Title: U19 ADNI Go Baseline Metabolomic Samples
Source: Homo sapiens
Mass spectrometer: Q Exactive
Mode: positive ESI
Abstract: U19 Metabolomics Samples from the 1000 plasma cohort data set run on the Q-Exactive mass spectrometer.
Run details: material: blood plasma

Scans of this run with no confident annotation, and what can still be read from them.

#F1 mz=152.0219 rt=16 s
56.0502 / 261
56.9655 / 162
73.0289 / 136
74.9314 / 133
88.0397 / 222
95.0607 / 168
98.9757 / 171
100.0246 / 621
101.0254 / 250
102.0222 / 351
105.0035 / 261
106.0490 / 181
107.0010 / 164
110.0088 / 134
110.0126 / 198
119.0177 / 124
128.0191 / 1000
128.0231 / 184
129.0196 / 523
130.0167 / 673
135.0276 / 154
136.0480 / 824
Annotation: Neutral losses: C2H2O to 110.0126, CH3NO to 107.0010.

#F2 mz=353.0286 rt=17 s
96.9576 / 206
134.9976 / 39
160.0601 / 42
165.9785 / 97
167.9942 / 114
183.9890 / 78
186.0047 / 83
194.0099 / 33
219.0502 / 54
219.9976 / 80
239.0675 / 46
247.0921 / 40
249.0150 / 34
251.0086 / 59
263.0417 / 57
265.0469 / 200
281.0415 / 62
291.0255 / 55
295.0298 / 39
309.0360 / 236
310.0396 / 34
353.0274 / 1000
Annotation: Likely calcium adduct ion: CaC13H12N3O5Na+.

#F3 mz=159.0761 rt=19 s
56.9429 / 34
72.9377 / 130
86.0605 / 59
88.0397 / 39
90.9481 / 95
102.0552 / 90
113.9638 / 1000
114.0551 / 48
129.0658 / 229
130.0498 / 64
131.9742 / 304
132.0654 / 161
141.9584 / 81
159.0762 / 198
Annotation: Ion formula C6H11N2O3+; adduct and structure open. Some main peaks are unassigned, so the spectrum may be mixed.

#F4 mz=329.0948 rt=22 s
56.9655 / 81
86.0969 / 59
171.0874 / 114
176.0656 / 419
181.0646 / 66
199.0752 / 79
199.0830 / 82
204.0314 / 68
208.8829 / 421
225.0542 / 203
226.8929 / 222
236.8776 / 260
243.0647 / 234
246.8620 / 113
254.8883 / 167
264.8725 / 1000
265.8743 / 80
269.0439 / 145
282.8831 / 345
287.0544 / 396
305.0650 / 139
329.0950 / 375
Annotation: Ion formula C11H18N2NaO8+; adduct and structure open. This scan alone may not settle the call. Some main peaks are unassigned, so the spectrum may be mixed.

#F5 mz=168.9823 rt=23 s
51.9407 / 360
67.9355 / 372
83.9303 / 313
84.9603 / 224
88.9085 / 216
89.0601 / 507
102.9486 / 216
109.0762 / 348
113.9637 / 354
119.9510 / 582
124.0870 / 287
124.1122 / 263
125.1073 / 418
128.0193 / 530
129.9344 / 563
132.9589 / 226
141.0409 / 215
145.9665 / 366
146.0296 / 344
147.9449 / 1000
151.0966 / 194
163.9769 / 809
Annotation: Not annotated.

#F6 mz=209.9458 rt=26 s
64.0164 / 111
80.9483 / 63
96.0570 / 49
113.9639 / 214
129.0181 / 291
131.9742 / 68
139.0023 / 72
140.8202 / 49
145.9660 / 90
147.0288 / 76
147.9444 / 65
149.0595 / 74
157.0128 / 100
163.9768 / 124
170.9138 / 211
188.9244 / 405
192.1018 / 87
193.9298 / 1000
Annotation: Reads as inorganic or metal-containing ion.

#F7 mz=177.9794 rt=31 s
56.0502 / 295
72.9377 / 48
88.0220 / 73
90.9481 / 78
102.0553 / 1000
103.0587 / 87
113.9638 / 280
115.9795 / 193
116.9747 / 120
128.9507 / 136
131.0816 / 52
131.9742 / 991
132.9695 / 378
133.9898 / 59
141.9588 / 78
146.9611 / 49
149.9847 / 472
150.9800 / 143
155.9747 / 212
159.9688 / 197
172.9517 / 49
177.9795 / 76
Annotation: Reads as inorganic or metal-containing ion.

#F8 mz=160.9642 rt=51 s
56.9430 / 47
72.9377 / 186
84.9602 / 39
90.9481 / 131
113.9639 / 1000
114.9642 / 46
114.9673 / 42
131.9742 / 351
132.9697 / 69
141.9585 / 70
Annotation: Reads as inorganic or metal-containing ion.

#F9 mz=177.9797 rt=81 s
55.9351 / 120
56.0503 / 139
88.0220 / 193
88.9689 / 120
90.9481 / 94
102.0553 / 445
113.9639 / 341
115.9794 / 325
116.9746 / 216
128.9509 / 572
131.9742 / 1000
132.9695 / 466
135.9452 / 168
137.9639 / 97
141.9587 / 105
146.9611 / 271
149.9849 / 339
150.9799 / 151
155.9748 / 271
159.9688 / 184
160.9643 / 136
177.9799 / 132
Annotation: Reads as inorganic or metal-containing ion.

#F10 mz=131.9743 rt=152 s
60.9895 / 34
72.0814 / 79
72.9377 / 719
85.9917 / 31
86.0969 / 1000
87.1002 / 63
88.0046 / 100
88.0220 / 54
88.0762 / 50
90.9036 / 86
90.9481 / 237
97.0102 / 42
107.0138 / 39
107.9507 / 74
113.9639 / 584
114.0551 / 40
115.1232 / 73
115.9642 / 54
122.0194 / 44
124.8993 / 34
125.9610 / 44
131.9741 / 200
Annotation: Likely iron adduct ion: FeC2H6NO2+.

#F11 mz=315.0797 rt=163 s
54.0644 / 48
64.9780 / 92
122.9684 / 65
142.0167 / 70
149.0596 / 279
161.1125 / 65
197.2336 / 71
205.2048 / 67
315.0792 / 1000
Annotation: [M+Na]+ of C10H16N2O8, probably EDTA, O=C(O)CN(CCN(CC(=O)O)CC(=O)O)CC(=O)O. This scan alone may not settle the call.
Peak assignments: 122.9684 C3NaO4+ | 149.0596 C9H9O2+ | 315.0792 precursor
Chance of each structure for C10H16N2O8 [M+Na]+: EDTA, O=C(O)CN(CCN(CC(=O)O)CC(=O)O)CC(=O)O (0.88) | other (0.12)

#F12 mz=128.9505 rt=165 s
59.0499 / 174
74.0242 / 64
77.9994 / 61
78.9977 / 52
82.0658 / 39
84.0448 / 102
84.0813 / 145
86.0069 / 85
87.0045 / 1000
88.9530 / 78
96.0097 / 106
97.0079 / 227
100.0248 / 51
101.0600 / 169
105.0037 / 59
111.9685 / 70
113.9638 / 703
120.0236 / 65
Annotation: No annotation.

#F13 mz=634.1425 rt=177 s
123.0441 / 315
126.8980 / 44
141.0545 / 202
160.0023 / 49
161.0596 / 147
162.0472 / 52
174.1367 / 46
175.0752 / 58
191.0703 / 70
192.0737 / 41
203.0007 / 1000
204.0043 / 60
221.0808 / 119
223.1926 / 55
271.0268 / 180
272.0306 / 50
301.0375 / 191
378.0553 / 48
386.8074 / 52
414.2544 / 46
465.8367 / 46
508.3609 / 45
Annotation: Ion formula probably C25H32NO16S+.
Peak assignments: 123.0441 C7H7O2+ | 141.0545 C7H9O3+ | 161.0596 C10H9O2+ | 175.0752 C11H11O2+ | 191.0703 C11H11O3+ | 203.0007 C7H7O5S+ | 221.0808 C12H13O4+ | 271.0268 C11H11O6S+ | 301.0375 C12H13O7S+

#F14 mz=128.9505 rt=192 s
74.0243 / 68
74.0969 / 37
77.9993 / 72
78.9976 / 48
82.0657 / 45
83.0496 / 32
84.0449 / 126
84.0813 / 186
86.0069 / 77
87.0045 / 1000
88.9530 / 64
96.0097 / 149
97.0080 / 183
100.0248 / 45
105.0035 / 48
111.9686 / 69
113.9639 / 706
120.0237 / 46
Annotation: Not annotated.

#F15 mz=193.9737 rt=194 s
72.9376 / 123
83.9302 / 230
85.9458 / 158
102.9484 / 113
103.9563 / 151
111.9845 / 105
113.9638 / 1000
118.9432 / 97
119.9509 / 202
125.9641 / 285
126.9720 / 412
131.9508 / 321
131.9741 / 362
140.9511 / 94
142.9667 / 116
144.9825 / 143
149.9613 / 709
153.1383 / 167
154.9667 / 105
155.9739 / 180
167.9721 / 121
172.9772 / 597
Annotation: Reads as inorganic or metal-containing ion.
